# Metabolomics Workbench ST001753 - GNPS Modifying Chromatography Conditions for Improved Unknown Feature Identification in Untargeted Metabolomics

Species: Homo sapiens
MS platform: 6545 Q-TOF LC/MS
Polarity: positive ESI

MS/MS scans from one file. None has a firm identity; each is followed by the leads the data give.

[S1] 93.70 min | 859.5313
Dominant: 859.5313 [C43H81NaO13P+ (precursor)]
Major: 283.0175 [C6H13NaO9P+]
Minor: 341.2987	577.5172	599.5021
Trace: 57.0708	185.0757	219.2098 [C16H27+]	603.5231	837.6383
Annotation: C43H81NaO13P+; most likely C43H81O13P as [M+Na]+. No structure assigned. Likely class: Glycerophospholipids. Estimated probability 0.85.

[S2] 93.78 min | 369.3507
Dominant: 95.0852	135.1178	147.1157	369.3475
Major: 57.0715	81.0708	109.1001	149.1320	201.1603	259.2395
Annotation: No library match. Formula: undetermined. Low-mass fragments fit 149.1320 C11H17+, 95.0852 C7H11+.

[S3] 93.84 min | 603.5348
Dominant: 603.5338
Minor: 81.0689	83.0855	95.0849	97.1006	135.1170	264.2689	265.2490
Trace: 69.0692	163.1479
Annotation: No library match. Formula: undetermined. Low-mass fragments fit 163.1479 C12H19+, 135.1170 C10H15+, 97.1006 C7H13+, 95.0849 C7H11+, 83.0855 C6H11+, 69.0692 C5H9+.

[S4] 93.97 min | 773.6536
Dominant: 184.0720 [C5H15NO4P+]	632.6329 [C42H82NO2+]
Major: 633.6400
Minor: 44.0493 [C2H6N+]	264.2681 [C18H34N+]	359.1661	614.6209 [C42H80NO+]	712.6030	755.6389 [C44H88N2O5P+]	773.6446 [C44H90N2O6P+ (precursor)]
Annotation: Best ion formula, uncertain: C44H90N2O6P+. Likely class: Organic phosphoric acids and derivatives. Estimated probability 0.83.

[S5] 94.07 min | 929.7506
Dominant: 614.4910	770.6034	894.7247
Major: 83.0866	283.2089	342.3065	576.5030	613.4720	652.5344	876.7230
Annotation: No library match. Formula: undetermined.

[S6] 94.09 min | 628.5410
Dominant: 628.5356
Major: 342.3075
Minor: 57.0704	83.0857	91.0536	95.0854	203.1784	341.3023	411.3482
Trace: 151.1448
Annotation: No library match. Formula: undetermined. Low-mass fragments fit 95.0854 C7H11+, 91.0536 C7H7+, 83.0857 C6H11+, 57.0704 C4H9+.

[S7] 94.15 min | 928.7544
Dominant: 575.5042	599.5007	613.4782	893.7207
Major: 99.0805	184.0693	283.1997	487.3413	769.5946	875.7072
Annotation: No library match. Formula: undetermined. Low-mass fragments fit 99.0805 C6H11O+.

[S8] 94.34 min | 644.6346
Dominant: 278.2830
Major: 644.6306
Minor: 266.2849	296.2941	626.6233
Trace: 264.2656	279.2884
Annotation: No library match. Candidate ion formulas, none certain: C43H82NO2+ (score 0.87, explains 41%). Under C43H82NO2+: main product ions: 626.6233 C43H80NO+, 296.2941 C19H38NO+, 278.2830 C19H36N+. Losses from the precursor: H2O to 626.6233.

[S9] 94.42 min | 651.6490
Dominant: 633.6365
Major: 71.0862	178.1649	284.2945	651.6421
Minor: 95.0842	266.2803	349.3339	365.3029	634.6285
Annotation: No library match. Formula: undetermined. Losses from the precursor: H2O to 633.6365.

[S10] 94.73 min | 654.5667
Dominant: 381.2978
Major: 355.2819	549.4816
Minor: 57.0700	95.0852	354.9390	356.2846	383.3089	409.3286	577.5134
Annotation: C39H76NO6+; most likely C39H72O6 as [M+NH4]+. No structure assigned.

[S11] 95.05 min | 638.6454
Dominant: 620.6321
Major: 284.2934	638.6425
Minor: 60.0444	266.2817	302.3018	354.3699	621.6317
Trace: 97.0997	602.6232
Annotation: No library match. Candidate ion formulas, none certain: C41H84NO3+ (score 0.89, explains 45%). If right, neutral C41H83NO3, [M+H]+. Under C41H84NO3+: peaks explained: 620.6321 C41H82NO2+, 602.6232 C41H80NO+, 284.2934 C18H38NO+, 60.0444 C2H6NO+.

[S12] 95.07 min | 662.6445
Dominant: 262.2518 [C18H32N+]	644.6321 [C43H82NO2+]
Minor: 250.2512	276.2696	280.2644	626.6200 [C43H80NO+]	645.6366
Trace: 59.0732	60.0441	67.0546
Annotation: A weak lead: Cer 43:2;O2, C43H83NO3, [M+H]+. Estimated probability 0.61.

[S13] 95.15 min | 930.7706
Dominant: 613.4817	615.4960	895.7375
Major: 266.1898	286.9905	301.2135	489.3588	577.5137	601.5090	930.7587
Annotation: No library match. Formula: undetermined.

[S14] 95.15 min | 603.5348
Dominant: 603.5340 [C39H71O4+ (precursor)]
Minor: 55.0547 [C4H7+]	57.0705 [C4H9+]	81.0701 [C6H9+]	95.0851 [C7H11+]	97.1008 [C7H13+]
Trace: 43.0542 [C3H7+]	85.1010 [C6H13+]	109.0999	263.2342
Annotation: C39H71O4+; most likely C39H72O5 as [M+H-H2O]+. No structure assigned. Likely class: Glycerolipids. Estimated probability 0.88.

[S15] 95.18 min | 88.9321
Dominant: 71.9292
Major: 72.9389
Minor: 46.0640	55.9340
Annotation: Likely inorganic or metal-containing ion. Estimated probability 0.80.

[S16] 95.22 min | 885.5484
Dominant: 885.5451 [C45H83NaO13P+ (precursor)]
Major: 283.0187 [C6H13NaO9P+]
Minor: 603.5298 [C37H72NaO4+]	625.5143
Trace: 71.0843	81.0698 [C6H9+]	578.5095	627.5341 [C41H71O4+]	742.4314	850.6877
Annotation: C45H83NaO13P+; most likely C45H83O13P as [M+Na]+. No structure assigned. Likely class: Glycerophospholipids. Estimated probability 0.81.

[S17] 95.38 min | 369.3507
Dominant: 95.0861 [C7H11+]	147.1165 [C11H15+]	161.1310
Major: 57.0709	81.0706 [C6H9+]	109.1009 [C8H13+]	175.1469 [C13H19+]	201.1607	215.1775	369.3513 [C27H45+ (precursor)]
Annotation: The ion is C27H45+. Likely class: Steroids and steroid derivatives. Estimated probability 1.00.
Chance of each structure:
- Cholestan-3-One, CC(C)CCCC(C)C1CCC2C3CCC4CC(=O)CCC4(C)C3CCC12C as [M+H-H2O]+ (18%)
- 5-beta-cholestan-3-beta,6-beta-diol, CC(C)CCCC(C)C1CCC2C3CC(O)C4CC(O)CCC4(C)C3CCC12C as [M+H-2H2O]+ (7%)
- 5beta-cholestane-3alpha,7alpha-diol, CC(C)CCCC(C)C1CCC2C3C(O)CC4CC(O)CCC4(C)C3CCC12C as [M+H-2H2O]+ (6%)
- 5alpha-Hydroxycholesterol, CC(C)CCCC(C)C1CCC2C3CCC4(O)CC(O)CCC4(C)C3CCC12C as [M+H-2H2O]+ (6%)
- CC(C)CCCC(C)C1CCC2C3CCC4CC(O)CC(O)C4(C)C3CCC12C as [M+H-2H2O]+ (5%)
- none of these (58%)

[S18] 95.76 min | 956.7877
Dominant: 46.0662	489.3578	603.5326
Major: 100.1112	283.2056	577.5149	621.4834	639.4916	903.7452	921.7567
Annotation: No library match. Formula: undetermined.

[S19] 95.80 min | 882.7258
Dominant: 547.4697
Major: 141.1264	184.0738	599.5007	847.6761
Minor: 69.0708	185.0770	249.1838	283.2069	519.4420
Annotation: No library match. Formula: undetermined.

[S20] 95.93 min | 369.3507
Dominant: 97.1005 [C7H13+]	109.1016 [C8H13+]	135.1152	147.1169 [C11H15+]	161.1318 [C12H17+]	369.3499 [C27H45+ (precursor)]
Major: 67.0544 [C5H7+]	81.0700 [C6H9+]	95.0851 [C7H11+]	175.1475 [C13H19+]
Annotation: [M+H-2H2O]+ of C27H48O2; a weak lead is 5-beta-cholestan-3-beta,6-beta-diol, CC(C)CCCC(C)C1CCC2C3CC(O)C4CC(O)CCC4(C)C3CCC12C or something close to it. Likely class: Steroids and steroid derivatives. Estimated probability 0.65.

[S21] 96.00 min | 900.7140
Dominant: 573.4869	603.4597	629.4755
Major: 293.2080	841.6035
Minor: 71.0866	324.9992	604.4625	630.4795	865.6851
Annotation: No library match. Formula: undetermined.

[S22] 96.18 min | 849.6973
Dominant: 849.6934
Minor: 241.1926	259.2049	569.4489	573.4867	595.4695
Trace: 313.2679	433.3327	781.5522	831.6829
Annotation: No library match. Formula: undetermined.

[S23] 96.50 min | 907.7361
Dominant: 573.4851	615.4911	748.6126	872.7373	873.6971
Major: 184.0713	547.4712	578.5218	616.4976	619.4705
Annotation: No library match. Formula: undetermined.

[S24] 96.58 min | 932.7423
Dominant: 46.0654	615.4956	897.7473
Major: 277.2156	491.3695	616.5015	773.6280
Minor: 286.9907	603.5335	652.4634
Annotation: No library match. Formula: undetermined. Low-mass fragments fit 46.0654 C2H8N+.

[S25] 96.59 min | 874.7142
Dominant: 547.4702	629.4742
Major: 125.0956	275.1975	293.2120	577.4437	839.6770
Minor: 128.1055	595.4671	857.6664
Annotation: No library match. Formula: undetermined. Losses from the precursor: H2O + NH3 to 839.6770. Low-mass fragments fit 125.0956 C8H13O+.

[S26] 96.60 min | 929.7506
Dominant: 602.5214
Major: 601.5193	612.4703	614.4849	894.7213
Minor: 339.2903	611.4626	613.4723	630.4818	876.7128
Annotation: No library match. Formula: undetermined.

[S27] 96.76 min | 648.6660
Dominant: 282.3153 [C19H40N+]	648.6646 [C43H86NO2+ (precursor)]
Major: 300.3227	630.6534 [C43H84NO+]
Minor: 366.3743	631.6553
Trace: 44.0503 [C2H6N+]	93.0684	184.0708	573.0721
Annotation: Best ion formula, uncertain: C43H86NO2+. A better scan would help confirm this. Estimated probability 0.79.

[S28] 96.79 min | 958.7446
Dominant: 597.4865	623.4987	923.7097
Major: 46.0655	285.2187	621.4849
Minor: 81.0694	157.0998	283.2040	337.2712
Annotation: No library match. Formula: undetermined. Losses from the precursor: H2O + NH3 to 923.7097. Low-mass fragments fit 81.0694 C6H9+, 46.0655 C2H8N+.

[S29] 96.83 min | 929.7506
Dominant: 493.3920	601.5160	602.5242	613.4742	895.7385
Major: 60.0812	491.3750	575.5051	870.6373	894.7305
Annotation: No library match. Formula: undetermined. Low-mass fragments fit 60.0812 C3H10N+.

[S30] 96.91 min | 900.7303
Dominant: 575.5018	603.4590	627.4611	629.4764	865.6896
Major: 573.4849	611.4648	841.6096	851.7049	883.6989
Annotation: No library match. Formula: undetermined.

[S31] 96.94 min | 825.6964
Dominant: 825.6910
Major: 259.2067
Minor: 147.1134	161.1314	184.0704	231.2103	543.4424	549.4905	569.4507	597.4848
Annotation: Best ion formula, uncertain: C53H93O6+.

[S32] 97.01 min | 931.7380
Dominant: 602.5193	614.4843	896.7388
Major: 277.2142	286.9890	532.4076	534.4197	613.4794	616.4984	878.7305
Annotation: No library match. Formula: undetermined.

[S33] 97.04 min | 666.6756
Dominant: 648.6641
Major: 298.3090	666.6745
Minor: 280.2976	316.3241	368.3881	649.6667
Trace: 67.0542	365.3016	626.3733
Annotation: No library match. Candidate ion formulas, none certain: C43H88NO3+ (score 0.93, explains 42%). If right, neutral C43H87NO3, [M+H]+. Under C43H88NO3+: main product ions: 648.6641 C43H86NO2+, 368.3881 C24H50NO+, 298.3090 C19H40NO+, 67.0542 C5H7+. Losses from the precursor: H2O to 648.6641.

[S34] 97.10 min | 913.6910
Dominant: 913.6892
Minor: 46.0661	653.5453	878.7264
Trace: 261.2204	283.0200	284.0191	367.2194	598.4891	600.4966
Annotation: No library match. Formula: undetermined.
